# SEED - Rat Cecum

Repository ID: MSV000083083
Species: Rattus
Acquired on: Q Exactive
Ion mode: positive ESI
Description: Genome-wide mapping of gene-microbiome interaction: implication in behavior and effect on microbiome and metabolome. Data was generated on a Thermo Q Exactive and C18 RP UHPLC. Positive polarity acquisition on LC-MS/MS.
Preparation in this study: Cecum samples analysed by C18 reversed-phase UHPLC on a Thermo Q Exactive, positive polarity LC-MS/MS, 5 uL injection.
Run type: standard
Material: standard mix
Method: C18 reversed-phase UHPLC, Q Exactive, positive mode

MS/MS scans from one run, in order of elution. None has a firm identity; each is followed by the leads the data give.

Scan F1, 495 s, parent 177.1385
119.0486   3%
134.0962   34% "C9H12N+ loss of C2H5N"
153.9369   2%
160.1111   2% "C11H14N+ loss of NH3"
177.1379   100% "precursor"
Best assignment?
Ion C11H17N2+, likely [M+H]+ of C11H16N2; structure open.
Ranked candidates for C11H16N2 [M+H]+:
  1-(3-Methylphenyl)piperazine, Cc1cccc(N2CCNCC2)c1, p=0.20
  1-(4-methylphenyl)piperazine, Cc1ccc(N2CCNCC2)cc1, p=0.05
  Ortho-Methylphenylpiperazine, Cc1ccccc1N1CCNCC1, p=0.03
  1-methyl-3-phenylpiperazine, CN1CCNC(c2ccccc2)C1, p=0.03
  other, p=0.69

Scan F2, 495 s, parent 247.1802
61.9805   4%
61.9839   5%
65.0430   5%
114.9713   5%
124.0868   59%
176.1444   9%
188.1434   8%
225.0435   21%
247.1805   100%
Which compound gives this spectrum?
Best ion formula, uncertain: C15H23N2O+. A better scan would help confirm this.

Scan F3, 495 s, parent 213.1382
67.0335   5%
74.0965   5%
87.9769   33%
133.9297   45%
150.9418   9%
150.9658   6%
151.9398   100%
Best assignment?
Reads as inorganic or metal-containing ion. A better scan would help confirm this.
